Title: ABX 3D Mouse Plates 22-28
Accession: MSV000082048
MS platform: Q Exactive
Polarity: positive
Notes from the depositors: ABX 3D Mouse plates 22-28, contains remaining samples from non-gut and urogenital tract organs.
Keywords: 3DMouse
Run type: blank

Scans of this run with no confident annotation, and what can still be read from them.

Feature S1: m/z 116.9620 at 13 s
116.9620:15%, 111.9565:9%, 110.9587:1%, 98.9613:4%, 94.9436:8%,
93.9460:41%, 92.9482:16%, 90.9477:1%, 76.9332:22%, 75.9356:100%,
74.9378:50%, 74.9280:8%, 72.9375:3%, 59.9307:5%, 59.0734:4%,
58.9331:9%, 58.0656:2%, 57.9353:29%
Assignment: Likely inorganic or metal-containing ion.

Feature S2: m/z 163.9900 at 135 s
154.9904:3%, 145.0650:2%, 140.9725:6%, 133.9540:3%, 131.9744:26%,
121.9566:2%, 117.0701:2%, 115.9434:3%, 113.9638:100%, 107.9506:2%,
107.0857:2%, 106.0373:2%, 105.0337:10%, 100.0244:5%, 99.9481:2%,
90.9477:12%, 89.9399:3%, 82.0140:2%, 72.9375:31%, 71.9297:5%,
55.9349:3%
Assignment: Likely inorganic or metal-containing ion.

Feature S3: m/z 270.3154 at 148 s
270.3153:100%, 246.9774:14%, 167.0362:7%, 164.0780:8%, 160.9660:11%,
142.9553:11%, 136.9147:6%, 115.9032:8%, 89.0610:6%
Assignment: Best ion formula, uncertain: C18H40N+.

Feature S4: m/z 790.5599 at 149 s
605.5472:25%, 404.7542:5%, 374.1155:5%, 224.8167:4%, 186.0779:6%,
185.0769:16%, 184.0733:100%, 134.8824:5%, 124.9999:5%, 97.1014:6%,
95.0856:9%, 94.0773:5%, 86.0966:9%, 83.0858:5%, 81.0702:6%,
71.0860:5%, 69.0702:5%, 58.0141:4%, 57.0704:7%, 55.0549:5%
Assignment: C42H81NO10P+; most likely C42H80NO10P as [M+H]+. No structure assigned. Likely class: Glycerophospholipids.
Annotated peaks: 55.0549 C4H7+; 57.0704 C4H9+; 69.0702 C5H9+; 71.0860 C5H11+; 81.0702 C6H9+; 83.0858 C6H11+; 86.0966 C5H12N+; 95.0856 C7H11+; 97.1014 C7H13+; 124.9999 C2H6O4P+; 184.0733 C5H15NO4P+; 605.5472 C39H73O4+ loss of C3H8NO6P

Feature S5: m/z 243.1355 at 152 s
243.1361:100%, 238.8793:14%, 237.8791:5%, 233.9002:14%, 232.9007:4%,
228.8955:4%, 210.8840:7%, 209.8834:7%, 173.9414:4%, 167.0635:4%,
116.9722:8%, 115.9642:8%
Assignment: Likely inorganic or metal-containing ion.

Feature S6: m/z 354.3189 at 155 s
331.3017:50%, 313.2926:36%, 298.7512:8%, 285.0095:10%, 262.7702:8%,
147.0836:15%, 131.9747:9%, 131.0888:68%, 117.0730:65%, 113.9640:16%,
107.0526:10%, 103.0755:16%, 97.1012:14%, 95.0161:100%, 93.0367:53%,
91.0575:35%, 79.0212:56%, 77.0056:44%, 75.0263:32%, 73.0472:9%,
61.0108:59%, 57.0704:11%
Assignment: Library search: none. No formula scored well.

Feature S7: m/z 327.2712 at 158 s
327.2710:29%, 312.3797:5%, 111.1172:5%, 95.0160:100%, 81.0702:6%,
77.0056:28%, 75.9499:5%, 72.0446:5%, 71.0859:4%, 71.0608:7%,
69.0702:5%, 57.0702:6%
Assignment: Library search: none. No formula scored well.

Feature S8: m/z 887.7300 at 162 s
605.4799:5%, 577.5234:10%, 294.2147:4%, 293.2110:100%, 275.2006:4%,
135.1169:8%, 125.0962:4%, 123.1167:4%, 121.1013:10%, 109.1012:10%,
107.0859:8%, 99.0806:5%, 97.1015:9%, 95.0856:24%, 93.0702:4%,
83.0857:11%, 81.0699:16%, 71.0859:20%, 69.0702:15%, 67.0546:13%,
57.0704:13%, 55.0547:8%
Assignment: Best ion formula, uncertain: C55H99O8+. This ion alone may not settle the call.
Annotated peaks: 55.0547 C4H7+; 57.0704 C4H9+; 67.0546 C5H7+; 69.0702 C5H9+; 71.0859 C5H11+; 81.0699 C6H9+; 83.0857 C6H11+; 93.0702 C7H9+; 95.0856 C7H11+; 97.1015 C7H13+; 99.0806 C6H11O+; 107.0859 C8H11+; 109.1012 C8H13+; 121.1013 C9H13+; 135.1169 C10H15+; 293.2110 C18H29O3+; 605.4799 C37H65O6+
